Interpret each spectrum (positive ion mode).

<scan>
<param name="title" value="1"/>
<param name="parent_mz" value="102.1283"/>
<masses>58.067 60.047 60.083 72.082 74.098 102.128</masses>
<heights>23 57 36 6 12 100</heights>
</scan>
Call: Tentative composition C6H16N+. Observed at 575 s.

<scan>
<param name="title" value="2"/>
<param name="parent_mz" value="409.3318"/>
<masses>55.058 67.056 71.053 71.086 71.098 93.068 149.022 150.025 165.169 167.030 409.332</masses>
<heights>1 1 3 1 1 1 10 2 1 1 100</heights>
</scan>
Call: Tentative composition C25H45O4+. A better scan would help confirm this. Observed at 532 s.

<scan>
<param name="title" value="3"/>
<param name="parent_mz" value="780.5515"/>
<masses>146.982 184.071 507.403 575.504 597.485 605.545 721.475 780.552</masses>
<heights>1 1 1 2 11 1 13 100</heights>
<label>"C2H5NaO4P+" "" "" "" "" "" "C39H71NaO8P+ (loss of C3H9N)" "C42H80NNaO8P+ (precursor)"</label>
</scan>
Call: Ion C42H80NNaO8P+, likely [M+Na]+ of C42H80NO8P; structure open. Likely class: Glycerophospholipids. Estimated probability 0.79. Observed at 516 s.

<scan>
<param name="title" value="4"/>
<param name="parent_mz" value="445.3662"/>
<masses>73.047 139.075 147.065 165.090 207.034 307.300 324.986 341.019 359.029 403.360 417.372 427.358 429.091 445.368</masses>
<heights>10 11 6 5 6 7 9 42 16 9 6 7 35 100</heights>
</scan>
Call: Likely siloxane background ion. Estimated probability 0.95. Observed at 588 s.

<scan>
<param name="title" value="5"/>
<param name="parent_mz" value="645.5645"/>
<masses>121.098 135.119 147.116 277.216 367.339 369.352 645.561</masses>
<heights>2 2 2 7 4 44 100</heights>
<label>"" "" "C11H15+" "C18H29O2+" "" "C27H45+" "C45H73O2+ (precursor)"</label>
</scan>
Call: A weak lead: CE 18:4, C45H72O2, [M+H]+. A better scan would help confirm this. Estimated probability 0.55. Observed at 542 s.

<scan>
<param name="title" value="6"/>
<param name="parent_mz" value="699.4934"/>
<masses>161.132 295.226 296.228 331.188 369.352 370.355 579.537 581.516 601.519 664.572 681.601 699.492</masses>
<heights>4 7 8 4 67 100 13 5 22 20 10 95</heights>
<label>"C12H17+" "" "" "" "C27H45+" "" "" "C36H69O5+" "C37H70NaO4+ (loss of H3PO4)" "" "" "C37H73NaO8P+ (precursor)"</label>
</scan>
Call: Likely the lipid PA 34:0 (C37H73O8P, [M+Na]+). Estimated probability 0.80. Observed at 510 s.

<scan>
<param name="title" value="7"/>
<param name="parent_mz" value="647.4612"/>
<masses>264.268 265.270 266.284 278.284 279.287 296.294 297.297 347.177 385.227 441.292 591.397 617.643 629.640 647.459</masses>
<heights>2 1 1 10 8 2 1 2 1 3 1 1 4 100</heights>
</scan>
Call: Tentative composition C42H64O3P+. Observed at 542 s.

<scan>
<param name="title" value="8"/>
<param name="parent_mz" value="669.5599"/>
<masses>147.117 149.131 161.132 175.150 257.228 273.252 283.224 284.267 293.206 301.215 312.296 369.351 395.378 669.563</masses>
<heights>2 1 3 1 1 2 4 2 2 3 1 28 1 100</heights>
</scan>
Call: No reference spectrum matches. No confident formula. Small ions: 161.132 C12H17+, 147.117 C11H15+. Observed at 540 s.

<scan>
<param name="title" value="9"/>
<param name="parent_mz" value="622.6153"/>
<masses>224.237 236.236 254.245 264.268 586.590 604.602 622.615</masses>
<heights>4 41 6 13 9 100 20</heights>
<label>"C15H30N+" "C16H30N+" "C16H32NO+" "C18H34N+" "C40H76NO+ (loss of 2 H2O)" "C40H78NO2+ (loss of H2O)" "C40H80NO3+ (precursor)"</label>
</scan>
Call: A weak lead: Cer 40:1;O2, C40H79NO3, [M+H]+. Estimated probability 0.56. Observed at 512 s.

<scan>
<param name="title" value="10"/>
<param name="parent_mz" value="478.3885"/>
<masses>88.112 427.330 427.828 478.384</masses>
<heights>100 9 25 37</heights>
<label>"C5H14N+" "" "" "C29H52NO4+ (precursor)"</label>
</scan>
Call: Tentative composition C29H52NO4+. Likely class: Steroids and steroid derivatives. A better scan would help confirm this. Estimated probability 0.86. Observed at 515 s.

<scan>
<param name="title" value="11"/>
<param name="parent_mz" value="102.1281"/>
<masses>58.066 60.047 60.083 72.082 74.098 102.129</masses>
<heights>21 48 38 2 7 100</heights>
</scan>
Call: Tentative composition C6H16N+. Observed at 516 s.

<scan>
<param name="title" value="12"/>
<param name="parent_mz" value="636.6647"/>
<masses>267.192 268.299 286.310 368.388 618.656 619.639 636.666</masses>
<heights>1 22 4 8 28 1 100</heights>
<label>"" "C18H38N+" "C18H40NO+" "C24H50NO+" "C42H84NO+ (loss of H2O)" "C42H83O2+ (loss of NH3)" "C42H86NO2+ (precursor)"</label>
</scan>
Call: Tentatively N-[(2S,3R)-3-hydroxyoctadecan-2-yl]tetracosanamide, CCCCCCCCCCCCCCCCCCCCCCCC(=O)NC(C)C(O)CCCCCCCCCCCCCCC or a related isomer (C42H85NO2, [M+H]+). Estimated probability 0.53. Observed at 561 s.
Ranked candidates for C42H85NO2 [M+H]+: 53% N-[(2S,3R)-3-hydroxyoctadecan-2-yl]tetracosanamide, CCCCCCCCCCCCCCCCCCCCCCCC(=O)NC(C)C(O)CCCCCCCCCCCCCCC | 5% N-(1-hydroxyoctadecan-2-yl)tetracosanamide, CCCCCCCCCCCCCCCCCCCCCCCC(=O)NC(CO)CCCCCCCCCCCCCCCC | 42% none of these

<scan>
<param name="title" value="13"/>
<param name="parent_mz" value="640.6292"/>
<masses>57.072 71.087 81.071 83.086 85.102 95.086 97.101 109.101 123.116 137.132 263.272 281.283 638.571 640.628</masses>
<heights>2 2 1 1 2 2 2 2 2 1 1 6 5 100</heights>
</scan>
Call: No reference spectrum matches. No confident formula. Small ions: 137.132 C10H17+, 123.116 C9H15+, 109.101 C8H13+, 97.101 C7H13+, 95.086 C7H11+, 85.102 C6H13+, 83.086 C6H11+, 81.071 C6H9+. Observed at 553 s.

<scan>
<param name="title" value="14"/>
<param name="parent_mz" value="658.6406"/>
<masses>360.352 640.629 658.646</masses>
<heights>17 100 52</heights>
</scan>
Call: Likely inorganic or metal-containing ion. A better scan would help confirm this. Estimated probability 0.77. Observed at 556 s.

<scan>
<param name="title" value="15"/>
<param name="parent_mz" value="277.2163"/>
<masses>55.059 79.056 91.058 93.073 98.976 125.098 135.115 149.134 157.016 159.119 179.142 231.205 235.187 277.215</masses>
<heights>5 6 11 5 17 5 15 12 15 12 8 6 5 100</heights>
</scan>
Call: Tentative composition C18H29O2+. This ion alone may not settle the call. Observed at 568 s.

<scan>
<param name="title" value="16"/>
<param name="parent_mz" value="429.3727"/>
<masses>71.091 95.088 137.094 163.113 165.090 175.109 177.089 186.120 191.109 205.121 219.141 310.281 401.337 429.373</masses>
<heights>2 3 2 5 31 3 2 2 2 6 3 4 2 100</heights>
<label>"" "" "" "" "C10H13O2+" "" "" "" "" "C13H17O2+" "" "" "" "C29H49O2+ (precursor)"</label>
</scan>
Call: Ion formula C29H49O2+; adduct and structure open. Likely class: Prenol lipids. A better scan would help confirm this. Estimated probability 0.96. Observed at 524 s.
Ranked candidates for C29H48O2 [M+H]+: 23% Cc1c(C)c2c(c(C)c1O)CCC(C)(C=CCC(C)CCCC(C)CCCC(C)C)O2 | 77% none of these

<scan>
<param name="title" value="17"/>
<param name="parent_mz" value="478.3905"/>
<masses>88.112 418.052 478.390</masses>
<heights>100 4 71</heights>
<label>"C5H14N+" "" "C29H52NO4+ (precursor)"</label>
</scan>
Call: Tentative composition C29H52NO4+. Likely class: Steroids and steroid derivatives. Estimated probability 0.84. Observed at 548 s.

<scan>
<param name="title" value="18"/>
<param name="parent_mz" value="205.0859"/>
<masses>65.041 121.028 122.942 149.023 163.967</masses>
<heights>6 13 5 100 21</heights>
<label>"" "C7H5O2+ (loss of C5H8O)" "" "C8H5O3+ (loss of C4H8)" ""</label>
</scan>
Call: [M+H-H2O]+ of C12H14O4; probably Monobutyl phthalate, CCCCOC(=O)c1ccccc1C(=O)O or a near isomer. Likely class: Benzene and substituted derivatives. Estimated probability 0.82. Observed at 521 s.
Ranked candidates for C12H14O4 [M+H-H2O]+: 39% Monobutyl phthalate, CCCCOC(=O)c1ccccc1C(=O)O | 61% none of these

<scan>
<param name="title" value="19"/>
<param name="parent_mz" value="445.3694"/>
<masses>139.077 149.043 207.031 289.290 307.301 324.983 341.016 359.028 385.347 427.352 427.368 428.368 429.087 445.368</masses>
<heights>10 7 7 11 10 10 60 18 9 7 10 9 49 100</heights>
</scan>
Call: Likely siloxane background ion. Estimated probability 0.95. Observed at 550 s.

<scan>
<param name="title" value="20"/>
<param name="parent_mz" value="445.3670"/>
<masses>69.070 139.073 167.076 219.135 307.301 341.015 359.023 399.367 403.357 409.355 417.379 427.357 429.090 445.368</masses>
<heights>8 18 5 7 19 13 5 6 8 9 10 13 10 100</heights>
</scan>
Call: Tentative composition C29H49O3+. Observed at 527 s.

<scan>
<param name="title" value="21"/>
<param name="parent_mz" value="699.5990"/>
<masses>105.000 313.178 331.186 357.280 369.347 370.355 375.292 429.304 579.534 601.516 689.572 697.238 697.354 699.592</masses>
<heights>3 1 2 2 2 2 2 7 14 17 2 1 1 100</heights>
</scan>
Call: Likely inorganic or metal-containing ion. Estimated probability 0.80. Observed at 546 s.

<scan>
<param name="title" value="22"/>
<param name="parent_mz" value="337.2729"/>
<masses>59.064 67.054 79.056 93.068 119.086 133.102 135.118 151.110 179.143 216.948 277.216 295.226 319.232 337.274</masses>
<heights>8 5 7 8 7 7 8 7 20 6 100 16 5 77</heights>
<label>"" "C5H7+" "" "C7H9+" "C9H11+" "" "" "" "C12H19O+" "" "C18H29O2+ (loss of C3H8O)" "C18H31O3+ (loss of C3H6)" "" "C21H37O3+ (precursor)"</label>
</scan>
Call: Likely the lipid FA 21:3;O (C21H36O3, [M+H]+). Estimated probability 0.79. Observed at 568 s.

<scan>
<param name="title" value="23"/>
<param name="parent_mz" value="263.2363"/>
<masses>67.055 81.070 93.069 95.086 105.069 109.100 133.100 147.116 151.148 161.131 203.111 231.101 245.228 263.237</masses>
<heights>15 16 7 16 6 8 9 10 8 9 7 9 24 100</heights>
<label>"" "C6H9+" "C7H9+" "C7H11+" "C8H9+" "C8H13+" "C10H13+" "C11H15+" "C11H19+" "C12H17+" "" "" "" "C18H31O+ (precursor)"</label>
</scan>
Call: Ion formula C18H31O+; adduct and structure open. Likely class: Fatty Acyls. Estimated probability 1.00. Observed at 596 s.

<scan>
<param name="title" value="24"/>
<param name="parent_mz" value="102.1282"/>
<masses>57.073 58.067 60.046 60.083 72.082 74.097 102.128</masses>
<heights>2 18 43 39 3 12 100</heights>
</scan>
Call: Tentative composition C6H16N+. Observed at 545 s.

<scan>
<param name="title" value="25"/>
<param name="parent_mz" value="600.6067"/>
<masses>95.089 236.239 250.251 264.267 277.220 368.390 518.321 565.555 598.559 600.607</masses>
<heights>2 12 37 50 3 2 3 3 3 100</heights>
<label>"" "" "C17H32N+" "C18H34N+" "" "C24H50NO+" "" "" "" "C41H78NO+ (precursor)"</label>
</scan>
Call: Likely the lipid Cer 41:1;O2 (C41H81NO3, [M+H-2H2O]+). Estimated probability 0.79. Observed at 525 s.

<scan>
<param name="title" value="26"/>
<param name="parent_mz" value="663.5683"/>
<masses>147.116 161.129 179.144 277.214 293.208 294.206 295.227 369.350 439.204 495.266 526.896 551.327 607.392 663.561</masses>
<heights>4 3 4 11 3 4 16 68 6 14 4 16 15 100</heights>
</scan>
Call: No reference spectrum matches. Ranked ion formulas (unconfirmed): C40H75N2O5+ (60% of fragment height). Observed at 568 s.

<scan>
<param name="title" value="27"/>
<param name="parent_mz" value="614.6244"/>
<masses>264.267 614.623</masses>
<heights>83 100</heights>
<label>"C18H34N+" "C42H80NO+ (precursor)"</label>
</scan>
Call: Tentative composition C42H80NO+. This ion alone may not settle the call. Estimated probability 0.84. Observed at 538 s.

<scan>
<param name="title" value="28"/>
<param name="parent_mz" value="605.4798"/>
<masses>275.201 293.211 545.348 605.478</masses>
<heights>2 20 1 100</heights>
<label>"C18H27O2+" "C18H29O3+" "" "C37H65O6+ (precursor)"</label>
</scan>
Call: Tentative composition C37H65O6+. Estimated probability 0.75. Observed at 540 s.

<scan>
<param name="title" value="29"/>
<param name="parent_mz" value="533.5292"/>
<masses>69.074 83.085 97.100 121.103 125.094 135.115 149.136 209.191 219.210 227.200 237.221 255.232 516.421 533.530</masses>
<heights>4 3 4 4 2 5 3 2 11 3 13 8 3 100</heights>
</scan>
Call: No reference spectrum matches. Ranked ion formulas (unconfirmed): C36H69O2+ (47% of fragment height). If C36H69O2+: main product ions: 255.232 C16H31O2+, 237.221 C16H29O+, 227.200 C14H27O2+, 219.210 C16H27+, 97.100 C7H13+, 83.085 C6H11+. Observed at 583 s.

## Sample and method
Run type: pooled QC
Method: QTOF positive mode
Study: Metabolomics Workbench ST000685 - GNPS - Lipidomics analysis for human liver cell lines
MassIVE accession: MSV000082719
